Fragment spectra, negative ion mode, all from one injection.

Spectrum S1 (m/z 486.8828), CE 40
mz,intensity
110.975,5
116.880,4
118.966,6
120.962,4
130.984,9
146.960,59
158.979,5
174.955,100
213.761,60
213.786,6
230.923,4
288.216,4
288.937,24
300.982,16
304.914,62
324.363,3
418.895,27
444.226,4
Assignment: Reads as inorganic or metal-containing ion. Observed at 709 s.

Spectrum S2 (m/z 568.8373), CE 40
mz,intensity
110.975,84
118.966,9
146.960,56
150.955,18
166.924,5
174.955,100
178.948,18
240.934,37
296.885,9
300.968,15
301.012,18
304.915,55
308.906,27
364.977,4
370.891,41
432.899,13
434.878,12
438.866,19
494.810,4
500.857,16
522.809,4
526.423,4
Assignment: Reads as inorganic or metal-containing ion. Observed at 709 s.

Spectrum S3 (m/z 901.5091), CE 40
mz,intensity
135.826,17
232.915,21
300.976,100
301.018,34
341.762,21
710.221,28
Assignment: Tentative composition C46H78O15P-. Another ion of the same compound would help confirm this. Observed at 709 s.

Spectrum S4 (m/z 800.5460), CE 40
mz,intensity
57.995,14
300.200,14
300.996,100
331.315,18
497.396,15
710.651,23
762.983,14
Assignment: Tentative composition C43H79NO10P-. A better scan would help confirm this. Observed at 709 s.

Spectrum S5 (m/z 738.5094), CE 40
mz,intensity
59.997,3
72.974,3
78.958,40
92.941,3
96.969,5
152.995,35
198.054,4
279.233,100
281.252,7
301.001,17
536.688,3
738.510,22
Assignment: The ion is C41H73NO8P-. A better scan would help confirm this. Observed at 710 s.

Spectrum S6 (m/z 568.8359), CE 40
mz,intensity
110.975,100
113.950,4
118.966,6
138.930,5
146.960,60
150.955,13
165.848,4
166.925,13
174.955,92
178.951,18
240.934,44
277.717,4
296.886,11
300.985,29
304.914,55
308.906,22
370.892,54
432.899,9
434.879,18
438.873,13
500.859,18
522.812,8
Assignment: Reads as inorganic or metal-containing ion. Observed at 710 s.

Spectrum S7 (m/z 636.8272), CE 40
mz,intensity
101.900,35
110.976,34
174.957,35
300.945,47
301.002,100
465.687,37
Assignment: Reads as inorganic or metal-containing ion. Observed at 710 s.

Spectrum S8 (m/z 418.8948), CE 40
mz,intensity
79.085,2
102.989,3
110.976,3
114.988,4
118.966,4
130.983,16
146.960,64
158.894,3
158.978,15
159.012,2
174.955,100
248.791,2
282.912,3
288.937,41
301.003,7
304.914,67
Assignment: Reads as inorganic or metal-containing ion. Observed at 710 s.

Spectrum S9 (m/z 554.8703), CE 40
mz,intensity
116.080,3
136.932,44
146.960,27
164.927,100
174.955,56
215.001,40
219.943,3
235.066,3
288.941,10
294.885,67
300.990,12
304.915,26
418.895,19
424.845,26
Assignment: Reads as inorganic or metal-containing ion. The spectrum may be mixed. Observed at 710 s.

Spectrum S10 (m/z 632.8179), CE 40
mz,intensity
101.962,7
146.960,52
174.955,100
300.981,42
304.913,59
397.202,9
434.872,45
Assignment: Reads as inorganic or metal-containing ion. Observed at 711 s.

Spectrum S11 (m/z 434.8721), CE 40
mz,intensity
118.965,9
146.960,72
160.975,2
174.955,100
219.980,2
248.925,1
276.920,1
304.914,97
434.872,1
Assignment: Reads as inorganic or metal-containing ion. Observed at 711 s.

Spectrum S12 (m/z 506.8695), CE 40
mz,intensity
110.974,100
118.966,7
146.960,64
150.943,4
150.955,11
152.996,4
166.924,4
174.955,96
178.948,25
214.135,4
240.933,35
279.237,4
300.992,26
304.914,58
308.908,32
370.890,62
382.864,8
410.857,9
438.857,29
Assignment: Reads as inorganic or metal-containing ion. Observed at 712 s.

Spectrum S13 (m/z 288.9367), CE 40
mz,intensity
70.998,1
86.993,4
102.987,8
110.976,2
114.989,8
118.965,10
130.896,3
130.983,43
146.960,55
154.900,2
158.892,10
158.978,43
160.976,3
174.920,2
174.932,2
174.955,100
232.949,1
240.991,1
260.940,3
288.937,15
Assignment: Reads as inorganic or metal-containing ion. Observed at 712 s.

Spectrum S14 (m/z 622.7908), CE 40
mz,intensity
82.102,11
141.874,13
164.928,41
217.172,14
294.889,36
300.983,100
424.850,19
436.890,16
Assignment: Reads as inorganic or metal-containing ion. Observed at 712 s.

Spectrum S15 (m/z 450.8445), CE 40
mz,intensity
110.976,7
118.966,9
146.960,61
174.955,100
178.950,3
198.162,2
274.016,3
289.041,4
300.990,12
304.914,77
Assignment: Reads as inorganic or metal-containing ion. Observed at 713 s.

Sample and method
Species: Triticum aestivum
Instrument: Thermo Q Exactive HF-X Orbitrap
Sample metadata: strain: Zhengmai 7698; extract: 80% methanol; material: grain; method: negative polarity, C18; cultivar: ZM7698; sample source: wheat grains
Title: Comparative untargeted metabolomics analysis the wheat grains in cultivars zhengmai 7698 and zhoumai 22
